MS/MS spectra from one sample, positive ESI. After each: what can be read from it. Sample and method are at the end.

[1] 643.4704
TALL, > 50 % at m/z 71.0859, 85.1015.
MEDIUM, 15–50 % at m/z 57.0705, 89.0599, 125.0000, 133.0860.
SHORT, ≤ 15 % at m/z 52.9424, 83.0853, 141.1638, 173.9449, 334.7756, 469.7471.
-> Low-mass fragments fit 141.1638 C10H21+, 133.0860 C6H13O3+, 89.0599 C4H9O2+, 85.1015 C6H13+, 83.0853 C6H11+, 71.0859 C5H11+, 57.0705 C4H9+. Often a marker: 133.0860 (polyethylene glycol unit), 89.0599 (polyethylene glycol unit); isomers are possible. No confident formula. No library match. tR 510 s.

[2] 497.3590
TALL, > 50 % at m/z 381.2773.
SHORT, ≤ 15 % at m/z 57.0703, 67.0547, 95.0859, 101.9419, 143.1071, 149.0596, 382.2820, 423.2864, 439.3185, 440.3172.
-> Formula candidates: C30H50NaO4+ 0.17. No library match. tR 510 s.

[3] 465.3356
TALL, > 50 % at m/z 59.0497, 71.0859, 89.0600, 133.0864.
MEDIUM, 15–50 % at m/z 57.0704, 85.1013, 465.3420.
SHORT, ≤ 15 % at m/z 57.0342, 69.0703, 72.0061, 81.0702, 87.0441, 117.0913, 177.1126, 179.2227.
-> Low-mass fragments fit 133.0864 C6H13O3+, 117.0913 C6H13O2+, 89.0600 C4H9O2+, 87.0441 C4H7O2+, 85.1013 C6H13+, 81.0702 C6H9+, 71.0859 C5H11+, 69.0703 C5H9+, 59.0497 C3H7O+, 57.0704 C4H9+, 57.0342 C3H5O+. Often a marker: 133.0864 (polyethylene glycol unit), 89.0600 (polyethylene glycol unit); isomers are possible. Formula candidates: C24H50O6P+ 0.11; C23H49N2O5S+ 0.08. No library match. tR 512 s.

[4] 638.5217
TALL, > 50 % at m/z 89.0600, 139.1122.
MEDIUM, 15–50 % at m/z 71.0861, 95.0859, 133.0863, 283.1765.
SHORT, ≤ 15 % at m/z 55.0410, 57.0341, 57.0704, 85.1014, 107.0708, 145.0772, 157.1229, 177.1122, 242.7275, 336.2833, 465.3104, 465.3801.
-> Low-mass fragments fit 157.1229 C9H17O2+, 139.1122 C9H15O+, 133.0863 C6H13O3+, 107.0708 C4H11O3+, 95.0859 C7H11+, 89.0600 C4H9O2+, 85.1014 C6H13+, 71.0861 C5H11+, 57.0704 C4H9+, 57.0341 C3H5O+. Often a marker: 133.0863 (polyethylene glycol unit), 89.0600 (polyethylene glycol unit); isomers are possible. Formula candidates: C34H72NO9+ 0.43. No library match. tR 516 s.

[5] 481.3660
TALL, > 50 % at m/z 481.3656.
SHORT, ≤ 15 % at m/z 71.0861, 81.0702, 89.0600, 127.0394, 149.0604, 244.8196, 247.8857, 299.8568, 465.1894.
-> Ion formula probably C30H50NaO3+. Another ion of the same compound would help confirm this. (p = 0.86). tR 526 s.
Fragment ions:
  481.3656 = C30H50NaO3+ precursor
  149.0604 = C9H9O2+
  127.0394 = C6H7O3+
  81.0702 = C6H9+
  71.0861 = C5H11+

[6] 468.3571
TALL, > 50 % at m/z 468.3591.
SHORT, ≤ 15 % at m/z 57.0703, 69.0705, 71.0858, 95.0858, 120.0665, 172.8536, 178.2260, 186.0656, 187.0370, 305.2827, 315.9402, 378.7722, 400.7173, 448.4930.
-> Low-mass fragments fit 95.0858 C7H11+, 71.0858 C5H11+, 69.0705 C5H9+, 57.0703 C4H9+. No confident formula. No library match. tR 528 s.

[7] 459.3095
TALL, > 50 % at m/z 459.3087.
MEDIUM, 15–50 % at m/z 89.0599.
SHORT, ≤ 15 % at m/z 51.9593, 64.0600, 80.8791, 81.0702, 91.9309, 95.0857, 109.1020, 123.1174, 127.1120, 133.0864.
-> Low-mass fragments fit 133.0864 C6H13O3+, 127.1120 C8H15O+, 123.1174 C9H15+, 109.1020 C8H13+, 95.0857 C7H11+, 89.0599 C4H9O2+, 81.0702 C6H9+. Often a marker: 133.0864 (polyethylene glycol unit), 89.0599 (polyethylene glycol unit); isomers are possible. No confident formula. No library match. tR 532 s.

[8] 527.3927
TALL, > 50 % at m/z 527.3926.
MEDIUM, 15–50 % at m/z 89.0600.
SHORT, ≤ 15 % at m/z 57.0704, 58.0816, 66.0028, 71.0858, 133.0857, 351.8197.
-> Low-mass fragments fit 89.0600 C4H9O2+, 71.0858 C5H11+, 57.0704 C4H9+. Often a marker: 89.0600 (polyethylene glycol unit); isomers are possible. Formula candidates: C30H55O7+ 0.24. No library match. tR 533 s.

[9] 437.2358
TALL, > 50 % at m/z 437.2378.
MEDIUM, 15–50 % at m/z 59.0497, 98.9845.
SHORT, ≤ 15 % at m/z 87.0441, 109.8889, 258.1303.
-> Low-mass fragments fit 87.0441 C4H7O2+, 59.0497 C3H7O+. No confident formula. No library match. tR 549 s.

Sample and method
Organism or sample type: Homo sapiens
MS platform: Q Exactive
Preparation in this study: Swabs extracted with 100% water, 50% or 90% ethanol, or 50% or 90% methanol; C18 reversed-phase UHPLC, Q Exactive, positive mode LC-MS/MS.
Sample metadata: swab type: S2; extract: 50% ethanol; material: feces; method: C18 RP-UHPLC Q Exactive positive
Dataset: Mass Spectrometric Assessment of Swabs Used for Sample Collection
